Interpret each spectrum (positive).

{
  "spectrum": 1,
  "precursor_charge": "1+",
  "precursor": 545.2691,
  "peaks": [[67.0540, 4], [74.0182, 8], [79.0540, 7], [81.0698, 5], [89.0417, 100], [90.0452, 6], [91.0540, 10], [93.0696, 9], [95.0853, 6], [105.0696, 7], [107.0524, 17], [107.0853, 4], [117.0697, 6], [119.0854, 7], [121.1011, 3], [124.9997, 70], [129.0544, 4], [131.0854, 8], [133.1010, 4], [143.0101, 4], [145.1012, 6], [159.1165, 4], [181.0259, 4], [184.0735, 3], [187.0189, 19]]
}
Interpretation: Fragments with one fitting formula: 145.1012 C11H13+, 131.0854 C10H11+, 119.0854 C9H11+, 117.0697 C9H9+, 105.0696 C8H9+, 95.0853 C7H11+, 93.0696 C7H9+, 91.0540 C7H7+, 81.0698 C6H9+, 79.0540 C6H7+. No formula scored well. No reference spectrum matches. Retention time: 17.2 min.

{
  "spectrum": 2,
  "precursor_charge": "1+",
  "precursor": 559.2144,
  "peaks": [[69.0697, 8, "C5H9+"], [91.0539, 8, "C7H7+"], [95.0855, 10, "C7H11+"], [105.0699, 9, "C8H9+"], [119.0855, 10, "C9H11+"], [133.1008, 10, "C10H13+"], [149.0231, 29, "C8H5O3+"], [158.1175, 21], [217.0860, 19, "C13H13O3+"], [225.0733, 11, "C9H14NaO5+"], [249.0755, 27, "C13H13O5+"], [257.0788, 20, "C13H14NaO4+"], [267.0857, 16, "C13H15O6+"], [335.1485, 58, "C18H23O6+"], [357.1332, 12, "C20H21O6+"], [373.0951, 10], [375.1413, 65, "C18H24NaO7+ (C9H12O4 lost)"], [459.1636, 22], [473.1411, 100, "C22H26NaO10+ (C5H10O lost)"], [487.3372, 12]]
}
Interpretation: Likely formula C27H36O11 ([M+Na]+, ion C27H36NaO11+). (p = 0.85). Retention time: 17.3 min.

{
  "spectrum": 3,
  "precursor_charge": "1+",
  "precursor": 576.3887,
  "peaks": [[54.9853, 31], [67.0538, 38, "C5H7+"], [79.0542, 53, "C6H7+"], [81.0699, 38, "C6H9+"], [91.0541, 81, "C7H7+"], [93.0697, 79, "C7H9+"], [95.0858, 53, "C7H11+"], [104.1068, 100, "C5H14NO+"], [105.0699, 49, "C8H9+"], [107.0855, 47, "C8H11+"], [109.1013, 31, "C8H13+"], [117.0699, 64, "C9H9+"], [119.0856, 55, "C9H11+"], [121.1010, 35, "C9H13+"], [131.0855, 57, "C10H11+"], [149.0234, 54, "C8H5O3+"], [323.1790, 38], [413.2762, 40, "C22H39NO6+•"], [414.2793, 66]]
}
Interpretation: Best ion formula, uncertain: C33H54NO7+. (p = 0.70). Retention time: 17.3 min.

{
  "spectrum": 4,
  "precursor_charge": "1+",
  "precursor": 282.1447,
  "peaks": [[190.0611, 13], [208.0717, 15, "C9H10N3O3+ (C4H10O lost)"], [218.0924, 5, "C11H12N3O2+ (C2H8O2 lost)"], [236.1029, 100, "C11H14N3O3+ (C2H6O lost)"], [282.1456, 4, "C13H20N3O4+ precursor"]]
}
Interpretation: [M+H]+ of C13H19N3O4; best candidate, uncertain: CCOC(=O)C(=CNc1cc(C)nn1C)C(=O)OCC. (p = 0.52). Retention time: 17.3 min.
Candidates for C13H19N3O4 [M+H]+, with the chance of each: 52% CCOC(=O)C(=CNc1cc(C)nn1C)C(=O)OCC; 6% CCOC(=O)C(=CNc1ccnn1CC)C(=O)OCC; 5% CCOC(=O)Nc1cc(NC(=O)OCC)c(C)nc1C; 37% none of these

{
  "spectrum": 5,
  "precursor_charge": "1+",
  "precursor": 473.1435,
  "peaks": [[69.0697, 23, "C5H9+"], [73.0646, 18, "C4H9O+"], [109.0655, 7, "C7H9O+"], [109.1017, 7, "C8H13+"], [121.1021, 7, "C9H13+"], [123.0808, 6, "C8H11O+"], [145.0858, 8, "C7H13O3+"], [149.0233, 100, "C8H5O3+"], [150.0265, 25], [153.0159, 22], [163.0399, 11], [167.0345, 13, "C8H7O4+"], [193.0495, 33, "C10H9O4+"], [197.1328, 7, "C15H17+"], [217.0863, 32, "C13H13O3+"], [218.0900, 9], [221.0822, 8], [222.0856, 11], [235.0980, 8], [253.1071, 43, "C13H17O5+"], [257.0811, 9, "C15H13O4+"], [321.1697, 85], [341.0693, 14], [342.0731, 7], [352.1516, 7], [359.0806, 9], [385.0897, 23], [387.1047, 62], [429.1283, 10]]
}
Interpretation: Best ion formula, uncertain: C24H25O10+. This scan alone may not settle the call. (p = 0.71). Retention time: 17.4 min.
Candidates for C24H24O10 [M+H]+, with the chance of each: 26% O=C1OCCOCCOC(=O)c2ccc(cc2)C(=O)OCCOCCOC(=O)c2ccc1cc2; 6% O=C1OCCOCCOC(=O)c2ccccc2C(=O)OCCOCCOC(=O)c2ccccc21; 68% none of these

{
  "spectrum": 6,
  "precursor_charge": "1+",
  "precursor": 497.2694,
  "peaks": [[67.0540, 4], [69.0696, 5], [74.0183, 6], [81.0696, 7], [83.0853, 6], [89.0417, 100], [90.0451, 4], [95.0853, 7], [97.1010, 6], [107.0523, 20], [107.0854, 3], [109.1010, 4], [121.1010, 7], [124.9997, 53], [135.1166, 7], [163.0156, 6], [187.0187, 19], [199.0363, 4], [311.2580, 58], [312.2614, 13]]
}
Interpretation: Fragments with one fitting formula: 135.1166 C10H15+, 121.1010 C9H13+, 97.1010 C7H13+, 95.0853 C7H11+, 83.0853 C6H11+, 81.0696 C6H9+, 69.0696 C5H9+. Formula candidates: C28H42NaO4S+ (score 0.10, explains 92%). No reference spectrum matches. Retention time: 17.4 min.

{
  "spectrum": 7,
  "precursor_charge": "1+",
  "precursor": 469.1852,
  "peaks": [[69.0697, 13, "C5H9+"], [149.0234, 100, "C8H5O3+"], [150.0267, 9], [167.0339, 3], [217.0860, 37, "C13H13O3+"], [218.0893, 6], [235.0966, 8, "C13H15O4+"], [383.1128, 5, "C21H19O7+ (C5H10O lost)"], [401.1232, 7, "C21H21O8+ (C5H8 lost)"]]
}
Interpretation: Best ion formula, uncertain: C26H29O8+. (p = 0.58). Retention time: 17.4 min.

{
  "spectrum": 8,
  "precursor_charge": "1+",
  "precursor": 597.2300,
  "peaks": [[69.0694, 4, "C5H9+"], [149.0231, 16, "C8H5O3+"], [167.0340, 9, "C8H7O4+"], [193.0494, 12, "C10H9O4+"], [217.0851, 20, "C13H13O3+"], [253.1069, 22, "C13H17O5+"], [254.1102, 3], [255.0869, 10, "C12H15O6+"], [277.0667, 20], [321.1695, 49, "C18H25O5+"], [322.1725, 9], [323.1485, 30, "C17H23O6+"], [324.1537, 6], [345.1312, 23, "C17H22NaO6+"], [346.1339, 3], [509.1770, 5, "C26H30NaO9+ (C4H8O2 lost)"], [511.0941, 6], [511.1569, 100, "C25H28NaO10+ (C5H10O lost)"], [512.1600, 27], [513.1646, 5]]
}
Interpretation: Likely formula C30H38O11 ([M+Na]+, ion C30H38NaO11+). Another ion of the same compound would help confirm this. (p = 0.88). Retention time: 17.4 min.

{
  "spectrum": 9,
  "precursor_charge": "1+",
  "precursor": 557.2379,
  "peaks": [[69.0704, 10, "C5H9+"], [133.0283, 3], [149.0233, 100, "C8H5O3+"], [150.0266, 8], [189.0546, 6, "C11H9O3+"], [193.0495, 36, "C10H9O4+"], [194.0528, 4], [199.0753, 14, "C13H11O2+"], [207.0651, 3], [217.0859, 43, "C13H13O3+"], [218.0893, 6], [235.0963, 3], [253.1071, 4, "C13H17O5+"], [255.0863, 11, "C12H15O6+"], [261.1122, 5, "C15H17O4+"], [341.0655, 16, "C18H13O7+"], [342.0688, 3], [383.1128, 3], [385.0916, 5, "C20H17O8+ (C10H20O2 lost)"], [427.1391, 4, "C23H23O8+ (C7H14O2 lost)"]]
}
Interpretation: Best ion formula, uncertain: C30H37O10+. (p = 0.57). Retention time: 17.4 min.

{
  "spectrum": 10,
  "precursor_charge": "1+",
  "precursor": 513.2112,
  "peaks": [[69.0697, 18, "C5H9+"], [149.0235, 100, "C8H5O3+"], [150.0268, 7], [193.0497, 88, "C10H9O4+"], [194.0529, 7], [199.0757, 9, "C13H11O2+"], [217.0861, 58, "C13H13O3+"], [218.0895, 5], [235.0966, 5, "C13H15O4+"], [261.1124, 10, "C15H17O4+"], [341.0659, 45, "C18H13O7+ (C10H20O2 lost)"], [342.0695, 7], [359.0765, 49, "C18H15O8+ (C10H18O lost)"], [360.0795, 9], [383.1128, 3], [401.1237, 4, "C21H21O8+ (C7H12O lost)"], [427.1391, 24, "C23H23O8+ (C5H10O lost)"], [428.1425, 6]]
}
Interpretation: Best ion formula, uncertain: C28H33O9+. (p = 0.56). Retention time: 17.4 min.

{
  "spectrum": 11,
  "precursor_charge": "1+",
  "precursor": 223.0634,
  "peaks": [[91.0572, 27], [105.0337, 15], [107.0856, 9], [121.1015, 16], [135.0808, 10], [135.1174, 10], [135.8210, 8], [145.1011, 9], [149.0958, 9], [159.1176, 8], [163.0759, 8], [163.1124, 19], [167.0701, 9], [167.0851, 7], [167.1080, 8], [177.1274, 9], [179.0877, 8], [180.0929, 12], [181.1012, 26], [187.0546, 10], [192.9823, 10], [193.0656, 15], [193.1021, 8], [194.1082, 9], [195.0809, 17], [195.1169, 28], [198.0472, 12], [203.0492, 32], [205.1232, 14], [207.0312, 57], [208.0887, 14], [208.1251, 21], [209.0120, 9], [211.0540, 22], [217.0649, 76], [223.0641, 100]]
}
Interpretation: Fragments with one fitting formula: 135.0808 C9H11O+, 107.0856 C8H11+. No formula scored well. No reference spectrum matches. Retention time: 17.5 min.

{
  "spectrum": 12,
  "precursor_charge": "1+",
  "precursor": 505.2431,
  "peaks": [[69.0697, 35, "C5H9+"], [87.0807, 3], [99.0078, 5, "C4H3O3+"], [117.0188, 5, "C4H5O4+"], [149.0235, 100, "C8H5O3+"], [167.0341, 27, "C8H7O4+"], [185.0450, 4, "C8H9O5+"], [185.0816, 5, "C9H13O4+"], [192.1232, 4], [217.0860, 71, "C13H13O3+"], [235.0968, 38, "C13H15O4+"], [253.1071, 44, "C13H17O5+"], [303.1592, 9, "C18H23O4+"], [313.2772, 4], [321.1702, 18, "C18H25O5+ (C9H12O4 lost)"]]
}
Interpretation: Best ion formula, uncertain: C27H37O9+. (p = 0.64). Retention time: 17.5 min.

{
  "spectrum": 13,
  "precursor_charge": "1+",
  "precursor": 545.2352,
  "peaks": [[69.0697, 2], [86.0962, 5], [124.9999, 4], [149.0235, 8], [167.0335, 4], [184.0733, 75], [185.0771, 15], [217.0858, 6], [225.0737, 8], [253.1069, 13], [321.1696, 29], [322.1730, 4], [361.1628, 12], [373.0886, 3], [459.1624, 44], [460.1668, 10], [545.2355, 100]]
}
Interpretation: Fragments with one fitting formula: 86.0962 C5H12N+. No formula scored well. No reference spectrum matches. Retention time: 17.5 min.

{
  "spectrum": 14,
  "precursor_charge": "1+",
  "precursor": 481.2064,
  "peaks": [[59.0489, 13, "C3H7O+"], [69.0696, 18, "C5H9+"], [85.0281, 6, "C4H5O2+"], [104.1064, 3], [113.0231, 48, "C5H5O3+"], [149.0232, 47, "C8H5O3+"], [163.0389, 100, "C9H7O3+"], [167.0331, 4, "C8H7O4+"], [171.0651, 25, "C8H11O4+"], [181.0493, 16, "C9H9O4+"], [189.0546, 33, "C11H9O3+"], [199.0967, 9, "C10H15O4+"], [207.0649, 23, "C11H11O4+"], [221.0798, 4], [233.1322, 3], [235.0704, 3], [235.0959, 7, "C13H15O4+"], [249.1109, 11], [253.1069, 53, "C13H17O5+"], [261.1273, 4, "C19H17O+"], [293.1382, 43, "C16H21O5+ (C8H12O5 lost)"], [405.1544, 12, "C21H25O8+ (C3H8O2 lost)"]]
}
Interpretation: Likely formula C24H32O10 ([M+H]+, ion C24H33O10+). (p = 0.73). Retention time: 17.5 min.

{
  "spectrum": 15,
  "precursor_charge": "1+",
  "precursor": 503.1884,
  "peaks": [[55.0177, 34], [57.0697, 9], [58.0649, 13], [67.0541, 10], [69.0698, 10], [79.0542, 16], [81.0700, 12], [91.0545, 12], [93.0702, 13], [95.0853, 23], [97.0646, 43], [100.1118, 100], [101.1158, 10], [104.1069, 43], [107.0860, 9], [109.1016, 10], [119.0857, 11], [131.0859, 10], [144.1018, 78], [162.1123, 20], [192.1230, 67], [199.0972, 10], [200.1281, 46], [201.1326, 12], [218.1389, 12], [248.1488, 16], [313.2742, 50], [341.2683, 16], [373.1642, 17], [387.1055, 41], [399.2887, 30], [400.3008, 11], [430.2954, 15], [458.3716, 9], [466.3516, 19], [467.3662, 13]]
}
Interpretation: Composition C24H32NaO10+; not identified further. This scan alone may not settle the call. Retention time: 17.6 min.

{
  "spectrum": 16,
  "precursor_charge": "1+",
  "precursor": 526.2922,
  "peaks": [[60.0052, 5], [67.0543, 5, "C5H7+"], [71.0729, 9], [79.0545, 9, "C6H7+"], [81.0702, 6, "C6H9+"], [86.0962, 100, "C5H12N+"], [91.0546, 11, "C7H7+"], [93.0706, 10, "C7H9+"], [95.0859, 11, "C7H11+"], [101.8536, 5], [119.0858, 10, "C9H11+"], [124.9997, 44, "C2H6O4P+"], [133.1019, 8, "C10H13+"], [136.8765, 5], [144.0893, 6], [163.0153, 40, "C5H8O4P+"], [181.0258, 27, "C5H10O5P+"], [266.9645, 6], [282.3010, 5], [353.7532, 5], [360.2542, 6, "C22H34NO3+ (C5H11O4P lost)"], [362.0025, 5], [437.3725, 6], [469.9899, 5], [491.1212, 6]]
}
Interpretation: Best ion formula, uncertain: C27H45NO7P+. Likely class: Glycerophospholipids. (p = 0.78). Retention time: 17.7 min.

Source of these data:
Source given for the study: environmental samples
Acquired on: Q Exactive
Study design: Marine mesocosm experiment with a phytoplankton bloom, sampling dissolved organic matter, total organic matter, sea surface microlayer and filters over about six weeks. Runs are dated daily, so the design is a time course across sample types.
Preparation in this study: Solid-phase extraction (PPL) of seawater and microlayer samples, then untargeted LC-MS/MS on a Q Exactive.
Setting: seaspray mesocosm
Extract: solid-phase extraction (PPL)
Material: total organic matter
Data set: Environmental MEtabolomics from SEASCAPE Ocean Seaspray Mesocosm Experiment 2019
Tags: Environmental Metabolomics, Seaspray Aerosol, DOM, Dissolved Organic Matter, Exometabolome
